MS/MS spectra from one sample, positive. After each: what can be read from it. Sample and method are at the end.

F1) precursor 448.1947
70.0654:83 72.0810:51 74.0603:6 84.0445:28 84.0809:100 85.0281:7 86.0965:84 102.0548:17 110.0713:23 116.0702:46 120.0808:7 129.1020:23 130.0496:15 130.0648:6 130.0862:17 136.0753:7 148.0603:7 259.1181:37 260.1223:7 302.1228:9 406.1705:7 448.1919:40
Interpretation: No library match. No confident formula. By mass alone: 130.0648 C9H8N+, 130.0496 C5H8NO3+, 120.0808 C8H10N+, 116.0702 C5H10NO2+, 102.0548 C4H8NO2+, 86.0965 C5H12N+, 85.0281 C4H5O2+, 84.0809 C5H10N+, 84.0445 C4H6NO+, 74.0603 C3H8NO+, 72.0810 C4H10N+, 70.0654 C4H8N+. Observed at 1.6 min.

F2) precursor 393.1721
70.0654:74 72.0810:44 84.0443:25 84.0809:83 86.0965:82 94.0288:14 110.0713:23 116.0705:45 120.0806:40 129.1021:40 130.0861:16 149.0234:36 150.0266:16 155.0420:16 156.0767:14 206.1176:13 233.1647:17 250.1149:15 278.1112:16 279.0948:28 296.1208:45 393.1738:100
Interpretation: Best ion formula, uncertain: C16H26N4NaO6+. Estimated probability 0.54. Observed at 1.6 min.
Fragment ions: 393.1738: C16H26N4NaO6+ (precursor); 296.1208: C11H19N3NaO5+; 279.0948: C11H16N2NaO5+; 278.1112: C11H17N3NaO4+; 250.1149: C10H17N3NaO3+; 233.1647: C14H21N2O+; 206.1176: C12H16NO2+; 156.0767: C6H10N3O2+; 155.0420: C4H8N2NaO3+; 149.0234: C8H5O3+; 130.0861: C6H12NO2+; 129.1021: C6H13N2O+; 120.0806: C8H10N+; 116.0705: C5H10NO2+; 110.0713: C5H8N3+; 94.0288: C5H4NO+; 86.0965: C5H12N+; 84.0809: C5H10N+; 84.0443: C4H6NO+; 72.0810: C4H10N+; 70.0654: C4H8N+

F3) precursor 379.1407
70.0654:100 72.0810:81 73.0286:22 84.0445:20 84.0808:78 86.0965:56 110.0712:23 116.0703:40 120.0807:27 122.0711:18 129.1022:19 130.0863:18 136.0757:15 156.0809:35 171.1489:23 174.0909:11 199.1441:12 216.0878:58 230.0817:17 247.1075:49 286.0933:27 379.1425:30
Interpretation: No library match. No confident formula. By mass alone: 156.0809 C11H10N+, 120.0807 C8H10N+, 116.0703 C5H10NO2+, 86.0965 C5H12N+, 84.0808 C5H10N+, 84.0445 C4H6NO+, 73.0286 C3H5O2+, 72.0810 C4H10N+, 70.0654 C4H8N+. Observed at 1.7 min.

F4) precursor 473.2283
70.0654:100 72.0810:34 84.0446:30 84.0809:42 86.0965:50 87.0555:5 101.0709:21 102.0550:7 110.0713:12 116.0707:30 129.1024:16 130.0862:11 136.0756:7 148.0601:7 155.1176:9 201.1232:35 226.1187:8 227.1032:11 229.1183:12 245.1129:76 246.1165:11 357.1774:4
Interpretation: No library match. Tentative formulas, best first: C25H33N2O7+ (score 0.22, explains 96%). By mass alone: 129.1024 C6H13N2O+, 116.0707 C5H10NO2+, 102.0550 C4H8NO2+, 101.0709 C4H9N2O+, 86.0965 C5H12N+, 84.0809 C5H10N+, 84.0446 C4H6NO+, 72.0810 C4H10N+, 70.0654 C4H8N+. Observed at 1.7 min.

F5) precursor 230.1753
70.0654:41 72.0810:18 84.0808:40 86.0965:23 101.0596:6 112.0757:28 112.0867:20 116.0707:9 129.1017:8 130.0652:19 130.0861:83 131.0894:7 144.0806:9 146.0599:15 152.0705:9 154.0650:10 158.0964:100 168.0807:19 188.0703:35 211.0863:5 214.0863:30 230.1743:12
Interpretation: Ion C12H24NO3+, likely [M+H]+ of C12H23NO3; structure open. Observed at 1.7 min.

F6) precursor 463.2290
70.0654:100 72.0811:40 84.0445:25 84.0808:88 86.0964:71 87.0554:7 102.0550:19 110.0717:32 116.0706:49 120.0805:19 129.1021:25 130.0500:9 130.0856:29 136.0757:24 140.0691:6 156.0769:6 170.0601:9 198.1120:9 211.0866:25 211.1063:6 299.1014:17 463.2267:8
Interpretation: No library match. Tentative formulas, best first: C21H31N6O6+ (score 0.75, explains 100%); C20H35N2O10+ (score 0.11, explains 95%). Top candidate: [M+H]+ of C21H30N6O6. Assuming C21H31N6O6+: assigned ions: 299.1014 C16H15N2O4+, 211.0866 C13H11N2O+, 198.1120 C10H16NO3+, 170.0601 C11H8NO+, 156.0769 C6H10N3O2+, 136.0757 C8H10NO+, 130.0856 C6H12NO2+, 130.0500 C5H8NO3+, 129.1021 C6H13N2O+, 120.0805 C8H10N+, 116.0706 C5H10NO2+, 110.0717 C5H8N3+, 102.0550 C4H8NO2+, 87.0554 C3H7N2O+, 86.0964 C5H12N+, 84.0808 C5H10N+, 84.0445 C4H6NO+, 72.0811 C4H10N+, 70.0654 C4H8N+. Observed at 1.7 min.

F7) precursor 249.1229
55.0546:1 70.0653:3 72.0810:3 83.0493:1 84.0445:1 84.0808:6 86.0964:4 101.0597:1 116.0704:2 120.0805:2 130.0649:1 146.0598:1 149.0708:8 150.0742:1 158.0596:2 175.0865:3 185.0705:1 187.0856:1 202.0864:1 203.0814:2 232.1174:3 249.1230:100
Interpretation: Ion C13H17N2O3+, likely [M+H]+ of C13H16N2O3; structure open. Estimated probability 0.73. Observed at 1.7 min.
Fragment ions: 249.1230: C13H17N2O3+ (precursor); 203.0814: C11H11N2O2+; 202.0864: C12H12NO2+; 187.0856: C11H11N2O+; 185.0705: C11H9N2O+; 175.0865: C10H11N2O+; 158.0596: C10H8NO+; 149.0708: C8H9N2O+; 146.0598: C9H8NO+; 130.0649: C9H8N+; 120.0805: C8H10N+; 116.0704: C5H10NO2+; 101.0597: C5H9O2+; 86.0964: C5H12N+; 84.0808: C5H10N+; 84.0445: C4H6NO+; 83.0493: C5H7O+; 72.0810: C4H10N+; 70.0653: C4H8N+; 55.0546: C4H7+

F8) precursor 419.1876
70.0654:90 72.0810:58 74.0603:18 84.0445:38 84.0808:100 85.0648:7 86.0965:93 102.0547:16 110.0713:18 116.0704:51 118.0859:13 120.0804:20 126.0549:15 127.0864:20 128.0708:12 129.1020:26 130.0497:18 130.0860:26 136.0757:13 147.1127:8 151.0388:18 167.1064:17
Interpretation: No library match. Tentative formulas, best first: C15H27N6O8+ (score 0.11, explains 100%). By mass alone: 147.1127 C6H15N2O2+, 130.0497 C5H8NO3+, 128.0708 C6H10NO2+, 120.0804 C8H10N+, 118.0859 C5H12NO2+, 116.0704 C5H10NO2+, 102.0547 C4H8NO2+, 86.0965 C5H12N+, 84.0808 C5H10N+, 84.0445 C4H6NO+, 74.0603 C3H8NO+, 72.0810 C4H10N+, 70.0654 C4H8N+. Observed at 1.8 min.

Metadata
Species: Mus musculus
Instrument: Q Exactive
Preparation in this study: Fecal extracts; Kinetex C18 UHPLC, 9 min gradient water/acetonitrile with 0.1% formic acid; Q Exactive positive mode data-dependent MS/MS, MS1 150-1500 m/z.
Method: C18 UHPLC, Q Exactive, positive mode
Material: feces
Strain: C57BL/6N
Data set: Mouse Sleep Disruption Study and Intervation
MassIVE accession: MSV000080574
